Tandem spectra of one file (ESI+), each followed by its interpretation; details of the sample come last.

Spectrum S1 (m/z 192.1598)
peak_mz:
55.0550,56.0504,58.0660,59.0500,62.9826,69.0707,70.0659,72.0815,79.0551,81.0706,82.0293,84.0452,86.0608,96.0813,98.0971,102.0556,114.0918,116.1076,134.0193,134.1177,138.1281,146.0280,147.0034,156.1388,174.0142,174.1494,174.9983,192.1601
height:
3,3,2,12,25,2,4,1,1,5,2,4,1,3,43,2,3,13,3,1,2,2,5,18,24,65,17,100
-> [M+H]+ of C9H21NO3, probably Triisopropanolamine, CC(O)CN(CC(C)O)CC(C)O. Eluted at 0.3 min.
Candidates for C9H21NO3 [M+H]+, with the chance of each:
- Triisopropanolamine, CC(O)CN(CC(C)O)CC(C)O, p=0.84
- not listed, p=0.16
Fragment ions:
- 55.0550 C4H7+
- 56.0504 C3H6N+
- 59.0500 C3H7O+
- 70.0659 C4H8N+
- 81.0706 C6H9+
- 84.0452 C4H6NO+
- 98.0971 C6H12N+ (C3H10O3 lost)
- 114.0918 C6H12NO+ (C3H10O2 lost)
- 116.1076 C6H14NO+ (C3H8O2 lost)
- 156.1388 C9H18NO+ (2 H2O lost)
- 174.1494 C9H20NO2+ (H2O lost)
- 192.1601 precursor

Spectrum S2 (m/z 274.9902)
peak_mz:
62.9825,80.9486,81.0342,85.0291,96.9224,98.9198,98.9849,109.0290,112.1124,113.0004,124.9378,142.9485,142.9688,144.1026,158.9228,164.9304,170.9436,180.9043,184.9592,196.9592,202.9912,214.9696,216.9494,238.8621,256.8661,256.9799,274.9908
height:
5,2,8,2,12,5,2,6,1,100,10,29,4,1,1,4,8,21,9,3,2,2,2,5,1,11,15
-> Likely inorganic or metal-containing ion. Eluted at 0.4 min.

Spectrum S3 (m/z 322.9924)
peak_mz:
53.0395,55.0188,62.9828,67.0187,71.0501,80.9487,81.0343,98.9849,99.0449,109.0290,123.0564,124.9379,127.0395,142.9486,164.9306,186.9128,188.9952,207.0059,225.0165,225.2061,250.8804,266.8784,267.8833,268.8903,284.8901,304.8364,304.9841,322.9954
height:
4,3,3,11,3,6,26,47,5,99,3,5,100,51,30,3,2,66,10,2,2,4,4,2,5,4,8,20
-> [M+H-H2O]+ of C6H14O12P2; a weak lead is Fosfructose, O=P(O)(O)OCC1OC(O)(COP(=O)(O)O)C(O)C1O or something close to it. Eluted at 0.4 min.
Candidates, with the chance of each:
- Fosfructose, O=P(O)(O)OCC1OC(O)(COP(=O)(O)O)C(O)C1O as [M+H-H2O]+, p=0.60
- 1,6-di-O-phosphono-fructose, O=C(COP(=O)(O)O)C(O)C(O)C(O)COP(=O)(O)O as [M+H-H2O]+, p=0.05
- O=P(O)(O)OCC1OC2(COP(=O)(O)O2)C(O)C1O as [M+H]+, p=0.03
- not listed, p=0.32
Fragment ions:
- 67.0187 C4H3O+
- 81.0343 C5H5O+
- 98.9849 H4O4P+
- 99.0449 C5H7O2+
- 109.0290 C6H5O2+
- 127.0395 C6H7O3+
- 225.0165 C6H10O7P+ (H3PO4 lost)
- 304.9841 C6H11O10P2+ (H2O lost)
- 322.9954 precursor

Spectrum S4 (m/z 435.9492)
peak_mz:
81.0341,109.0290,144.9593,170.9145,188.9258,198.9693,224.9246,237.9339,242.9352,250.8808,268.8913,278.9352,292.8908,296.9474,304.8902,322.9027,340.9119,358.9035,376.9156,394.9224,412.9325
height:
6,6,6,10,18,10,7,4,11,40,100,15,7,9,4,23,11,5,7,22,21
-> Likely inorganic or metal-containing ion. Eluted at 0.6 min.

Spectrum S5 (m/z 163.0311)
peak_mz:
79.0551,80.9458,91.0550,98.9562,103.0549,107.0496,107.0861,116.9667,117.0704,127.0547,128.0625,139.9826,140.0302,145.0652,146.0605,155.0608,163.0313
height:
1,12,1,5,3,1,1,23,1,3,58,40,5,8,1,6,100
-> Composition C10H8Cl+; not identified further. This scan alone may not settle the call. Eluted at 2.2 min.

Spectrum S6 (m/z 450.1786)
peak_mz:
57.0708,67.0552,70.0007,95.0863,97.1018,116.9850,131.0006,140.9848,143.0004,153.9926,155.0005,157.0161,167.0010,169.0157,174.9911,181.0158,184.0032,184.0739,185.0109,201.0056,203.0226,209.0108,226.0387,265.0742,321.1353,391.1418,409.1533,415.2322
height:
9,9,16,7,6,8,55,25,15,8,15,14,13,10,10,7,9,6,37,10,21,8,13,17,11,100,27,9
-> Fragments with one fitting formula: 97.1018 C7H13+, 95.0863 C7H11+, 67.0552 C5H7+, 57.0708 C4H9+. Eluted at 2.7 min.

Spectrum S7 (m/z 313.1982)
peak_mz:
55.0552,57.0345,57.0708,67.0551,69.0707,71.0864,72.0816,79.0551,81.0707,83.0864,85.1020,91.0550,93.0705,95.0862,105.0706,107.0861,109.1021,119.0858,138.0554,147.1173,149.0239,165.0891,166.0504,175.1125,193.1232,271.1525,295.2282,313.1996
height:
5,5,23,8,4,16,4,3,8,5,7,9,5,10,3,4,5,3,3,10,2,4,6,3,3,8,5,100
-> Likely formula C15H30O5 ([M+Na]+, ion C15H30NaO5+). Another ion of the same compound would help confirm this. Eluted at 2.7 min.
Fragment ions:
- 55.0552 C4H7+
- 57.0345 C3H5O+
- 57.0708 C4H9+
- 67.0551 C5H7+
- 69.0707 C5H9+
- 71.0864 C5H11+
- 79.0551 C6H7+
- 81.0707 C6H9+
- 83.0864 C6H11+
- 85.1020 C6H13+
- 91.0550 C7H7+
- 93.0705 C7H9+
- 95.0862 C7H11+
- 105.0706 C8H9+
- 107.0861 C8H11+
- 109.1021 C8H13+
- 119.0858 C9H11+
- 147.1173 C11H15+
- 165.0891 C8H14NaO2+
- 175.1125 C12H15O+
- 193.1232 C12H17O2+
- 271.1525 C12H24NaO5+ (C3H6 lost)
- 313.1996 precursor

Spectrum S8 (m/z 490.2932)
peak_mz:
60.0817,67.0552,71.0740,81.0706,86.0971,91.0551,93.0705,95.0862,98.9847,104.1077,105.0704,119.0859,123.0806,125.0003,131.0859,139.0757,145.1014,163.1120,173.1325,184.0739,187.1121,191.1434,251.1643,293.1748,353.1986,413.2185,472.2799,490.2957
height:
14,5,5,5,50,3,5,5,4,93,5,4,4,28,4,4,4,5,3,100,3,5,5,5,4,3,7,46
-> Probably LPC 16:3, C24H44NO7P, as [M+H]+. Eluted at 2.8 min.
Fragment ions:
- 60.0817 C3H10N+
- 67.0552 C5H7+
- 81.0706 C6H9+
- 86.0971 C5H12N+
- 93.0705 C7H9+
- 95.0862 C7H11+
- 104.1077 C5H14NO+
- 105.0704 C8H9+
- 119.0859 C9H11+
- 123.0806 C8H11O+
- 125.0003 C2H6O4P+
- 163.1120 C11H15O+
- 184.0739 C5H15NO4P+
- 191.1434 C13H19O+
- 490.2957 precursor

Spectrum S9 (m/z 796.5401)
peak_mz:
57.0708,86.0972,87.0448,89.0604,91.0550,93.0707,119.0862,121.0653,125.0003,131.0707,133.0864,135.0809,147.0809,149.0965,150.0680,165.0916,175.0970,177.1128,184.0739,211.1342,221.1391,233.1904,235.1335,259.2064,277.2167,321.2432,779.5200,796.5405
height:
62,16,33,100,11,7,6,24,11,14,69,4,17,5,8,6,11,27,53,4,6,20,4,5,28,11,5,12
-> Fragments with one fitting formula: 121.0653 C8H9O+, 119.0862 C9H11+, 93.0707 C7H9+, 91.0550 C7H7+, 89.0604 C4H9O2+, 87.0448 C4H7O2+, 86.0972 C5H12N+, 57.0708 C4H9+. Commonly read as 89.0604 (polyethylene glycol unit), though other structures fit. Eluted at 3.0 min.

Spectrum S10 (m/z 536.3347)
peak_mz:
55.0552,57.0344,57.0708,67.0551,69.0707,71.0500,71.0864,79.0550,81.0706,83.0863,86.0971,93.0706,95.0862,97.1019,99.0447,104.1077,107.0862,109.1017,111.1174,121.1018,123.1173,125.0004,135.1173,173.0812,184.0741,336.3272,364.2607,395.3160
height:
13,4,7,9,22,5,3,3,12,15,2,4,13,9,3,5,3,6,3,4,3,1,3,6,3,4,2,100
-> Composition C26H51NO8P+; not identified further. Eluted at 3.1 min.

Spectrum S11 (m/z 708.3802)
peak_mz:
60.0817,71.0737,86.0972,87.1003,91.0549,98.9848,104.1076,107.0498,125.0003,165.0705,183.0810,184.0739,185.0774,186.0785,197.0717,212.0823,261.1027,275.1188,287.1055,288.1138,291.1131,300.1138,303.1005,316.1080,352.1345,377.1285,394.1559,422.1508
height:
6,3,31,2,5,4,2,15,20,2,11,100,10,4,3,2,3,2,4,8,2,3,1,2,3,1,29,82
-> Fragments with one fitting formula: 107.0498 C7H7O+, 91.0549 C7H7+, 86.0972 C5H12N+, 60.0817 C3H10N+. Eluted at 3.3 min.

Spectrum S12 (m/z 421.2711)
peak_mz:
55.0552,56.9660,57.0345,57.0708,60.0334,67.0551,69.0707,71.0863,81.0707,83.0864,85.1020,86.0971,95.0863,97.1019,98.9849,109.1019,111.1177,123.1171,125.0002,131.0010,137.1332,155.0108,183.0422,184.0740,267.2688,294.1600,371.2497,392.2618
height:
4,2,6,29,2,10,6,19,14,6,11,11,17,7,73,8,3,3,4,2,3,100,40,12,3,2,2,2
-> Fragments with one fitting formula: 109.1019 C8H13+, 97.1019 C7H13+, 95.0863 C7H11+, 86.0971 C5H12N+, 85.1020 C6H13+, 83.0864 C6H11+, 81.0707 C6H9+, 71.0863 C5H11+, 69.0707 C5H9+, 67.0551 C5H7+, 57.0708 C4H9+, 57.0345 C3H5O+. Eluted at 5.8 min.

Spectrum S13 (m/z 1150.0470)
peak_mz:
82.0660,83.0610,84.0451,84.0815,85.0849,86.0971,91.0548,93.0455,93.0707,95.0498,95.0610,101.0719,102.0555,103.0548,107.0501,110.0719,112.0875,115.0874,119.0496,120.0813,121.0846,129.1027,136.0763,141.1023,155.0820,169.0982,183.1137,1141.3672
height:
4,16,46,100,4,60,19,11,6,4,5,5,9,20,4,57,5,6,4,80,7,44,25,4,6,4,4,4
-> Fragments with one fitting formula: 136.0763 C8H10NO+, 129.1027 C6H13N2O+, 120.0813 C8H10N+, 115.0874 C5H11N2O+, 110.0719 C5H8N3+, 103.0548 C8H7+, 102.0555 C4H8NO2+, 101.0719 C4H9N2O+, 95.0610 C5H7N2+, 93.0707 C7H9+, 93.0455 C5H5N2+, 91.0548 C7H7+, 86.0971 C5H12N+, 84.0815 C5H10N+, 84.0451 C4H6NO+, 83.0610 C4H7N2+. Commonly read as 136.0763 (tyrosine immonium), 120.0813 (phenylalanine immonium), 110.0719 (histidine immonium), though other structures fit. Eluted at 6.0 min.

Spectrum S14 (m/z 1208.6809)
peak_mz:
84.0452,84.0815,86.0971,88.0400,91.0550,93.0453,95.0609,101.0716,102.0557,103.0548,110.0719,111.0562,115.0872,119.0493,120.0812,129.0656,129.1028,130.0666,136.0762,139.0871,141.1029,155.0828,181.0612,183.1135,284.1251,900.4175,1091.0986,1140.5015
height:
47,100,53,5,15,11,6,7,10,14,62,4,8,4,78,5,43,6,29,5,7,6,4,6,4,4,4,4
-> Fragments with one fitting formula: 155.0828 C7H11N2O2+, 141.1029 C7H13N2O+, 136.0762 C8H10NO+, 130.0666 C9H8N+, 129.1028 C6H13N2O+, 120.0812 C8H10N+, 115.0872 C5H11N2O+, 110.0719 C5H8N3+, 103.0548 C8H7+, 102.0557 C4H8NO2+, 101.0716 C4H9N2O+, 95.0609 C5H7N2+, 93.0453 C5H5N2+, 91.0550 C7H7+, 86.0971 C5H12N+, 84.0815 C5H10N+, 84.0452 C4H6NO+. Commonly read as 136.0762 (tyrosine immonium), 120.0812 (phenylalanine immonium), 110.0719 (histidine immonium), though other structures fit. Eluted at 6.1 min.

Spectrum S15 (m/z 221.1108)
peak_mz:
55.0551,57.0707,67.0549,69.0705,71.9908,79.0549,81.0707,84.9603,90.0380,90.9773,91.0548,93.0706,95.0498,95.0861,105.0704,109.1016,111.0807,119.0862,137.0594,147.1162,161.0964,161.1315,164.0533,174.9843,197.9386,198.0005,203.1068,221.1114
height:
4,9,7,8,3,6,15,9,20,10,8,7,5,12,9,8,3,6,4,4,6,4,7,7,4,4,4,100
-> [M+H]+ of C12H16N2S, probably Xylazine, Cc1cccc(C)c1NC1=NCCCS1. Eluted at 7.5 min.
Candidates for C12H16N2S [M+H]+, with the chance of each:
- Xylazine, Cc1cccc(C)c1NC1=NCCCS1, p=0.88
- not listed, p=0.12
Fragment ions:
- 55.0551 C4H7+
- 57.0707 C4H9+
- 67.0549 C5H7+
- 69.0705 C5H9+
- 71.9908 C2H2NS+
- 79.0549 C6H7+
- 81.0707 C6H9+
- 90.0380 C3H8NS+
- 91.0548 C7H7+
- 93.0706 C7H9+
- 95.0861 C7H11+
- 105.0704 C8H9+ (*c1c(C)cccc1C)
- 109.1016 C8H13+
- 119.0862 C9H11+
- 164.0533 C9H10NS+ (C3H7N lost)
- 221.1114 precursor

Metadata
Organism or sample type: Mus musculus
MS platform: Q Exactive Plus
Latitude and longitude as deposited: 35.19 N, 97.44 W
Method: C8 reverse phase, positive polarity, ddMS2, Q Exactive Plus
Treatment: uninfected control
Health: healthy
Extract: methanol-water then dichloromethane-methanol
Material: lung tissue
Dataset: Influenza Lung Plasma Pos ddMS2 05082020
